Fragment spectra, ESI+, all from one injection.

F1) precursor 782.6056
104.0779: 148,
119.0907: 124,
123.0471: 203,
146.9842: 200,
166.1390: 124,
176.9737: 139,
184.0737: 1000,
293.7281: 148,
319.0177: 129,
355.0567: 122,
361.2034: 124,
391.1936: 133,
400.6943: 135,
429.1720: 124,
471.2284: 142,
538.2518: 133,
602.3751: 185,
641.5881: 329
Best ion formula, uncertain: C45H85NO7P+. It comes off at 505 s.

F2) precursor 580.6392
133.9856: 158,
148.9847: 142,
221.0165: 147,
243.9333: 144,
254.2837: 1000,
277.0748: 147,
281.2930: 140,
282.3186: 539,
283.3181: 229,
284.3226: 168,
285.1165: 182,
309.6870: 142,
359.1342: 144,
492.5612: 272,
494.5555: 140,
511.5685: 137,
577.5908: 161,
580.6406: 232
Best ion formula, uncertain: C39H82NO+. Some main peaks are unassigned, so the spectrum may be mixed. It comes off at 749 s.

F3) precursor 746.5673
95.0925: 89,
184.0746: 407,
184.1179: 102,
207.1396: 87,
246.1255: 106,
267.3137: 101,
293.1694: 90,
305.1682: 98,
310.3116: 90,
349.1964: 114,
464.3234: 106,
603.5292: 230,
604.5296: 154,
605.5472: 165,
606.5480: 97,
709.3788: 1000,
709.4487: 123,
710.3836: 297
Best ion formula, uncertain: C41H81NO8P+. Some main peaks are unassigned, so the spectrum may be mixed. It comes off at 592 s.

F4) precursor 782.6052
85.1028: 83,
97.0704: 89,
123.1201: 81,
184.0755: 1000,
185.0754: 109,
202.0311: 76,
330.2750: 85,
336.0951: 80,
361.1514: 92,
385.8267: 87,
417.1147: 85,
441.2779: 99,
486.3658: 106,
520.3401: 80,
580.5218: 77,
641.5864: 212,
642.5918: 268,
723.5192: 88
Best ion formula, uncertain: C45H85NO7P+. It comes off at 538 s.
Peak formulas, by exact mass: 642.5918 = C39H81NO3P+ | 641.5864 = C43H77O3+ | 520.3401 = C26H51NO7P+ | 441.2779 = C24H42O5P+ | 184.0755 = C12H10NO+

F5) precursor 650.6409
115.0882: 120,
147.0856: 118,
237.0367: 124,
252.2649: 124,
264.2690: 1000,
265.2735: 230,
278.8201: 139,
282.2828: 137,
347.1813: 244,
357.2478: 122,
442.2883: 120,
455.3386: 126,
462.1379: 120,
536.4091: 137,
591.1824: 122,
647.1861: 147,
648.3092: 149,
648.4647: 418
A weak lead: Cer 42:1;O2, C42H83NO3, [M+H]+. Some main peaks are unassigned, so the spectrum may be mixed. It comes off at 625 s.

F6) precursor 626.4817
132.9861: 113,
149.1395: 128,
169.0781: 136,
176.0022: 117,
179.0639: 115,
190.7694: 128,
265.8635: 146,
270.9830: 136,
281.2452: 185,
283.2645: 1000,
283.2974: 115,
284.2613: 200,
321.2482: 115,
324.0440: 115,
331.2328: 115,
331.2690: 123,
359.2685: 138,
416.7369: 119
Small ions: 149.1395 C5H17N4O+. It comes off at 535 s.

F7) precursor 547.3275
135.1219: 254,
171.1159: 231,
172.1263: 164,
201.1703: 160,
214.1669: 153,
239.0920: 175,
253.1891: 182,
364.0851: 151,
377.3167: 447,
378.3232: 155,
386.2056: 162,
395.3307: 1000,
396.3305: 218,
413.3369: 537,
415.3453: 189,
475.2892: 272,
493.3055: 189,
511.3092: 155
Best ion formula, uncertain: C28H51O8S+. This scan alone may not settle the call. Some main peaks are unassigned, so the spectrum may be mixed. It comes off at 333 s.

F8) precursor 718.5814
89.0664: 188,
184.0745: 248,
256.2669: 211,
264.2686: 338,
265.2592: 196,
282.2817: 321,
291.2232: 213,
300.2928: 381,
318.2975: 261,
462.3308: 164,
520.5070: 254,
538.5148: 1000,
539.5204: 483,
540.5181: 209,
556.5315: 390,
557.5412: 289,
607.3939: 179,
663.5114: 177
Best ion formula, uncertain: C40H80NO9+. It comes off at 633 s.

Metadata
Organism or sample type: Mus musculus
Mass spectrometer: maXis
Preparation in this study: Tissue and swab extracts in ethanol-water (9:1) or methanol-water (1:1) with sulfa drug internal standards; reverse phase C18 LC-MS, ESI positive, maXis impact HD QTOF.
Genotype: germ free
Method: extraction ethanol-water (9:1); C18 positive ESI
Health: healthy
Sex: female
Extract: ethanol-water (9:1)
Data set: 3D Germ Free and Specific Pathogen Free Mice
